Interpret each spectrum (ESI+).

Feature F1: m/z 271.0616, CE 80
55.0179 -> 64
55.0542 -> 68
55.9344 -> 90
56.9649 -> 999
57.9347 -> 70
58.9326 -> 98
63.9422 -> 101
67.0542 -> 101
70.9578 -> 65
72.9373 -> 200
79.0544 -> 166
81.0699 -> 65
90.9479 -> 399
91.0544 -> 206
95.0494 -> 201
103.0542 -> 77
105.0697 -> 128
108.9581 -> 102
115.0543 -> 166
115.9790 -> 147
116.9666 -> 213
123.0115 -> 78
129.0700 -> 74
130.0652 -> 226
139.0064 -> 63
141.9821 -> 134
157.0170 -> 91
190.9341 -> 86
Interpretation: Small ions: 130.0652 C9H8N+, 129.0700 C10H9+, 115.0543 C9H7+, 105.0697 C8H9+, 103.0542 C8H7+, 91.0544 C7H7+, 81.0699 C6H9+, 79.0544 C6H7+, 67.0542 C5H7+, 55.0542 C4H7+, 55.0179 C3H3O+. Commonly read as 130.0652 (indole methylene), 91.0544 (benzyl or tropylium), though other structures fit.

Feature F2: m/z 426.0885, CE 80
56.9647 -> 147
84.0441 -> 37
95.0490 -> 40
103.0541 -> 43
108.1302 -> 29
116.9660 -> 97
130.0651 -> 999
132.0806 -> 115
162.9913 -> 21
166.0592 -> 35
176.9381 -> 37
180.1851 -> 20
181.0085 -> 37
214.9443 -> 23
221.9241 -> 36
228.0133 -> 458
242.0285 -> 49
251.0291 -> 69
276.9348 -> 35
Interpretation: Small ions: 132.0806 C9H10N+, 130.0651 C9H8N+. Commonly read as 130.0651 (indole methylene), though other structures fit.

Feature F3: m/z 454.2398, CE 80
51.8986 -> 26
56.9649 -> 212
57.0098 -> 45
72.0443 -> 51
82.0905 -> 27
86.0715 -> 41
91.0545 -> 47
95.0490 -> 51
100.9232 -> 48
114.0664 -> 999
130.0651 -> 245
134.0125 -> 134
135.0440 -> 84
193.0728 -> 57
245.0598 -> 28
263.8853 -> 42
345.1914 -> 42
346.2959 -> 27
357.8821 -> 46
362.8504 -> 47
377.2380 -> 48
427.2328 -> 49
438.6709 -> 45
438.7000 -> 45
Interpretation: Small ions: 130.0651 C9H8N+, 114.0664 C4H8N3O+, 95.0490 C6H7O+, 72.0443 C3H6NO+. Commonly read as 130.0651 (indole methylene), though other structures fit.

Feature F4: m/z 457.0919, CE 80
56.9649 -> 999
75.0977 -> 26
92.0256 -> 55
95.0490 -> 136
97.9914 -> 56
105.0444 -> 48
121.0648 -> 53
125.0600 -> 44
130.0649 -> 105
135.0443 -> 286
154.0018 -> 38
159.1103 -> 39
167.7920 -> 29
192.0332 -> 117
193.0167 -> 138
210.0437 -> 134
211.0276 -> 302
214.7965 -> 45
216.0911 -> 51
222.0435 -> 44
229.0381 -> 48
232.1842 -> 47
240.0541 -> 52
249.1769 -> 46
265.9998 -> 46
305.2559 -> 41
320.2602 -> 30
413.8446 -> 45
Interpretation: Small ions: 130.0649 C9H8N+, 121.0648 C8H9O+, 95.0490 C6H7O+.

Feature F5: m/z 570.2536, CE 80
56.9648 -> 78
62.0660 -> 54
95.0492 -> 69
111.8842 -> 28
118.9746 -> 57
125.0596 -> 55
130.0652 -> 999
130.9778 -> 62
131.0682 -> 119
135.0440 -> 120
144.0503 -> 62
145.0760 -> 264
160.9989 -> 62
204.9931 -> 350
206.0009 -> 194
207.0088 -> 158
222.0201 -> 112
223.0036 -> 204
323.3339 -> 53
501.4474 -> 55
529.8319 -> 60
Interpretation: Small ions: 145.0760 C9H9N2+, 130.0652 C9H8N+, 125.0596 C7H9O2+, 95.0492 C6H7O+. Commonly read as 130.0652 (indole methylene), though other structures fit.

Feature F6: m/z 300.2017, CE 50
56.9649 -> 256
70.0651 -> 62
74.0059 -> 87
85.0284 -> 161 = C4H5O2+
89.0599 -> 999 = C4H9O2+ (piece *CCOCCO)
91.0543 -> 84 = C7H7+
93.0700 -> 85 = C7H9+
95.0491 -> 108 = C6H7O+
97.0650 -> 324 = C6H9O+
105.0698 -> 75 = C8H9+
114.0374 -> 60
116.0020 -> 78
128.9864 -> 62
130.0651 -> 164
135.0442 -> 607 = C8H7O2+
137.0597 -> 125 = C8H9O2+
142.0175 -> 112
143.0210 -> 72
144.0444 -> 65
155.9742 -> 135
160.0277 -> 101
171.0804 -> 80
178.2291 -> 87
181.0646 -> 72
199.0755 -> 530
213.0907 -> 80
226.7783 -> 58
241.0862 -> 68
Interpretation: [M+NH4]+ of C12H26O7, probably Hexaethylene glycol, OCCOCCOCCOCCOCCOCCO. Likely class: Organooxygen compounds. A better scan would help confirm this. Confidence 0.83.
Candidates for C12H26O7 [M+NH4]+, with the chance of each: Hexaethylene glycol, OCCOCCOCCOCCOCCOCCO (0.83); none of these (0.17)

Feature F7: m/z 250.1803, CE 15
58.0650 -> 999 = C3H8N+
88.0391 -> 27
89.0418 -> 26
130.0496 -> 63
149.0959 -> 23
178.2273 -> 66
227.0000 -> 21
227.0214 -> 49
228.0536 -> 26
232.0963 -> 30
232.1697 -> 26
250.1794 -> 787 = C15H24NO2+ (precursor)
Interpretation: [M+H]+ of C15H23NO2; best candidate, uncertain: N,O-Desmethyltramadol, CN(C)CC1CCCCC1(O)c1cccc(O)c1. A better scan would help confirm this. Confidence 0.67.
Candidates for C15H23NO2 [M+H]+, with the chance of each: N,O-Desmethyltramadol, CN(C)CC1CCCCC1(O)c1cccc(O)c1 (0.67); none of these (0.33)

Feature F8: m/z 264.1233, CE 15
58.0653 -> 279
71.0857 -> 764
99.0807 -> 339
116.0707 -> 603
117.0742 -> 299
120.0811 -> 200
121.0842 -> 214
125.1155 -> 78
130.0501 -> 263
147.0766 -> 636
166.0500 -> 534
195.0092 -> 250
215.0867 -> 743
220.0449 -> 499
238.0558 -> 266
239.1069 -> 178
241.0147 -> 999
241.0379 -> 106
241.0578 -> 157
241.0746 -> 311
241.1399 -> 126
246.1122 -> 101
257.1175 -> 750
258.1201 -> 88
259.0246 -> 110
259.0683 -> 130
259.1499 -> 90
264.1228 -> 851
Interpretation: Neutral losses: H2O to 246.1122. Small ions: 130.0501 C5H8NO3+, 120.0811 C8H10N+, 116.0707 C5H10NO2+, 99.0807 C6H11O+, 71.0857 C5H11+, 58.0653 C3H8N+. Commonly read as 120.0811 (phenylalanine immonium), though other structures fit.

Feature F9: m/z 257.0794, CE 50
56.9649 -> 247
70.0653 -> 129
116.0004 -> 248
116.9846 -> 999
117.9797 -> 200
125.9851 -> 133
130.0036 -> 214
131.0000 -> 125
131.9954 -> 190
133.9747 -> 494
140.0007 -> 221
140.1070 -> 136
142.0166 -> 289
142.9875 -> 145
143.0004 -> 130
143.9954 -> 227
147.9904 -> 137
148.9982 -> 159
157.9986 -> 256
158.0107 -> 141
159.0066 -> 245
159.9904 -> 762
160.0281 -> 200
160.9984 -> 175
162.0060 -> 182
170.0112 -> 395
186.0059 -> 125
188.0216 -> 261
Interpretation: Small ions: 140.1070 C8H14NO+, 70.0653 C4H8N+.

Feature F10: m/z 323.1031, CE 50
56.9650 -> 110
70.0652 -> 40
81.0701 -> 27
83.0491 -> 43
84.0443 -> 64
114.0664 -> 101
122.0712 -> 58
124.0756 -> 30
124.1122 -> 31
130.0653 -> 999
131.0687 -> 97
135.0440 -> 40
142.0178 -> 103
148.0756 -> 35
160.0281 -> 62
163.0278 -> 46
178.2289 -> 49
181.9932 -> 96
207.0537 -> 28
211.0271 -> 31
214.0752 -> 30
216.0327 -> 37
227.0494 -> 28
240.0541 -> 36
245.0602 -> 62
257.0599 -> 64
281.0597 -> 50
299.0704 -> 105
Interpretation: Small ions: 130.0653 C9H8N+, 122.0712 C6H8N3+, 114.0664 C4H8N3O+, 84.0443 C4H6NO+. Commonly read as 130.0653 (indole methylene), though other structures fit.

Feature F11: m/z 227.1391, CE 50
55.0542 -> 72 = C4H7+
56.0496 -> 136 = C3H6N+
56.9650 -> 249
57.0699 -> 65 = C4H9+
70.0654 -> 100 = C4H8N+
71.0856 -> 100 = C5H11+
83.0606 -> 201 = C4H7N2+
84.0446 -> 999 = C4H6NO+
84.0808 -> 54 = C5H10N+
84.9597 -> 65
85.0284 -> 96 = C4H5O2+
86.0600 -> 94 = C4H8NO+
91.0542 -> 65 = C7H7+
93.0572 -> 57
114.9707 -> 52
116.1072 -> 394 = C6H14NO+
116.9665 -> 101
128.0018 -> 58
130.0650 -> 58 = C9H8N+ (loss of C2H11NO3)
134.0967 -> 256 = C9H12N+ (loss of C2H7NO3)
135.0439 -> 55 = C8H7O2+ (loss of C3H12N2O)
135.1000 -> 400
156.9926 -> 136
157.9924 -> 146
158.9881 -> 65
171.0999 -> 58
181.0431 -> 88
181.1163 -> 63
Interpretation: Best ion formula, uncertain: C11H19N2O3+. Likely class: Carboxylic acids and derivatives. Confidence 0.64.

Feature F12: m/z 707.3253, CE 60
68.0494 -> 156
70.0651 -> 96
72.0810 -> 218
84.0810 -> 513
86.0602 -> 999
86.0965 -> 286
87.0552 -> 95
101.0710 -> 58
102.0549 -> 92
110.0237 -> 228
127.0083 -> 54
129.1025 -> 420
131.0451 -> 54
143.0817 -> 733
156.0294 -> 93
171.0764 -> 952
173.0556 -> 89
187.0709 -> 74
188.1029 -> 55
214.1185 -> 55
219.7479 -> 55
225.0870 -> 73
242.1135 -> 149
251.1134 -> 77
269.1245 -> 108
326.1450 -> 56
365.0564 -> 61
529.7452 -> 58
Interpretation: Small ions: 173.0556 C6H9N2O4+, 171.0764 C7H11N2O3+, 156.0294 C6H6NO4+, 143.0817 C6H11N2O2+, 129.1025 C6H13N2O+, 110.0237 C5H4NO2+, 102.0549 C4H8NO2+, 101.0710 C4H9N2O+, 87.0552 C3H7N2O+, 86.0965 C5H12N+, 86.0602 C4H8NO+, 84.0810 C5H10N+, 72.0810 C4H10N+, 70.0651 C4H8N+, 68.0494 C4H6N+. Commonly read as 86.0965 (leucine or isoleucine immonium), 84.0810 (lysine or pipecolate immonium), though other structures fit. Ranked ion formulas (unconfirmed): C32H47N6O12+ 0.13.

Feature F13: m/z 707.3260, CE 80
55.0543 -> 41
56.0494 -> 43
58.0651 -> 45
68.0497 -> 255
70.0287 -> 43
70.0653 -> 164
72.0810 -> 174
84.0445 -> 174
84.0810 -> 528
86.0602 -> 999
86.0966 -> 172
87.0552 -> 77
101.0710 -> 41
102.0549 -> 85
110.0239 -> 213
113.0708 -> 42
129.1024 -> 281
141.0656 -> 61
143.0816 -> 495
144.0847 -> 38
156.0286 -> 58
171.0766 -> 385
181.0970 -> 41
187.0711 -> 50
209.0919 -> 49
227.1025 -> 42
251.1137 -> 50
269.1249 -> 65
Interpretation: Small ions: 171.0766 C7H11N2O3+, 143.0816 C6H11N2O2+, 141.0656 C6H9N2O2+, 129.1024 C6H13N2O+, 110.0239 C5H4NO2+, 102.0549 C4H8NO2+, 87.0552 C3H7N2O+, 86.0966 C5H12N+, 86.0602 C4H8NO+, 84.0810 C5H10N+, 84.0445 C4H6NO+, 72.0810 C4H10N+, 70.0653 C4H8N+, 68.0497 C4H6N+. Commonly read as 86.0966 (leucine or isoleucine immonium), 84.0810 (lysine or pipecolate immonium), 84.0445 (glutamate or glutamine fragment), though other structures fit.

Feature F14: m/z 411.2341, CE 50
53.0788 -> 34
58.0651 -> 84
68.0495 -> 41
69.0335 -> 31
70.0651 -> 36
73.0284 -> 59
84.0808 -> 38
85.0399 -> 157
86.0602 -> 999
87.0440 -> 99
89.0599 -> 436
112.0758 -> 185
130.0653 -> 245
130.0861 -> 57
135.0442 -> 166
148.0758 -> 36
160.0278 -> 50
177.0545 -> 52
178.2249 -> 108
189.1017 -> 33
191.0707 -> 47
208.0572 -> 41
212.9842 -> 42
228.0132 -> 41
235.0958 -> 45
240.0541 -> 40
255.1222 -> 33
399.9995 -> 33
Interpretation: Small ions: 130.0861 C6H12NO2+, 130.0653 C9H8N+, 112.0758 C6H10NO+, 89.0599 C4H9O2+, 87.0440 C4H7O2+, 86.0602 C4H8NO+, 85.0399 C3H5N2O+, 73.0284 C3H5O2+, 58.0651 C3H8N+. Commonly read as 130.0653 (indole methylene), 89.0599 (polyethylene glycol unit), though other structures fit. Ranked ion formulas (unconfirmed): C17H35N2O9+ 0.36.

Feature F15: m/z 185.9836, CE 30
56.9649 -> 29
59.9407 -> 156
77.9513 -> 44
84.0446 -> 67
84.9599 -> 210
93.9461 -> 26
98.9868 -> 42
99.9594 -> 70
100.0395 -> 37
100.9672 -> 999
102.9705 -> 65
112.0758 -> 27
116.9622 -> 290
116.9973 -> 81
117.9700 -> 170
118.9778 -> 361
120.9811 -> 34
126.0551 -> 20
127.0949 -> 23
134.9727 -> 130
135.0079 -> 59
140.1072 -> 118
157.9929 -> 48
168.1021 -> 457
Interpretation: Reads as inorganic or metal-containing ion. Confidence 0.80.

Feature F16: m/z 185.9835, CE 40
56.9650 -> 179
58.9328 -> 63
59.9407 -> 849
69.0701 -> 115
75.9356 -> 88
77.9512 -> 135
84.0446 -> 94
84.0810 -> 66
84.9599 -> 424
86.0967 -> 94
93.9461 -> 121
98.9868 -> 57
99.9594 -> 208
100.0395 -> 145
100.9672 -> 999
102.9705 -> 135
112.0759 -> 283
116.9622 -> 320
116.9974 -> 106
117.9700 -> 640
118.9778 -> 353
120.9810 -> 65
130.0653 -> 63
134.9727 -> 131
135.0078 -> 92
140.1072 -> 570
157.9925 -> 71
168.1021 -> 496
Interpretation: Reads as inorganic or metal-containing ion. Confidence 0.80.

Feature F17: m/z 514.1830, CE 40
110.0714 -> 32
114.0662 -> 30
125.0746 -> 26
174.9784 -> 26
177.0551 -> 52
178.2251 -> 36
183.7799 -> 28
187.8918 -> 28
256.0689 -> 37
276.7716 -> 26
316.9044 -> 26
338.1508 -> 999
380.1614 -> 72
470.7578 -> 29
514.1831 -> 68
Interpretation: Neutral losses: C6H8O6 to 338.1508. Ranked ion formulas (unconfirmed): C25H28N3O9+ 0.23.

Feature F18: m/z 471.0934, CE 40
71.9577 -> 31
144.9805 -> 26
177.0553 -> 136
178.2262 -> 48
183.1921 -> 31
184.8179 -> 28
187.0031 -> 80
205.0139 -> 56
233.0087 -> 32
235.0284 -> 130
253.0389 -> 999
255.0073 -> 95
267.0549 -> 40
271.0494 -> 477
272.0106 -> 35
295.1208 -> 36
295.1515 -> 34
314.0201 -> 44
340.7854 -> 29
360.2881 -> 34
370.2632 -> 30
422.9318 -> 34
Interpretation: Ranked ion formulas (unconfirmed): C21H21ClN2NaO7+ 0.10.

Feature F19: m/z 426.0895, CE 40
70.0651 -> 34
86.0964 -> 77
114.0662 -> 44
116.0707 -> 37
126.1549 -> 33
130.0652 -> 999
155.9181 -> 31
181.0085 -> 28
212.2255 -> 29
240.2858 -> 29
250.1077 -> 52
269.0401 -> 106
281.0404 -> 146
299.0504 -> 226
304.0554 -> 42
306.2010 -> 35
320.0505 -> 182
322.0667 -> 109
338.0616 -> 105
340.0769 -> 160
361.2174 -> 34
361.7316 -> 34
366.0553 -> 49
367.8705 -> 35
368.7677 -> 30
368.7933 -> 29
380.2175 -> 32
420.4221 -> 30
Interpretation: Small ions: 130.0652 C9H8N+, 86.0964 C5H12N+. Commonly read as 130.0652 (indole methylene), though other structures fit.

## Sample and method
Species named by the depositors: Homo sapiens
Title: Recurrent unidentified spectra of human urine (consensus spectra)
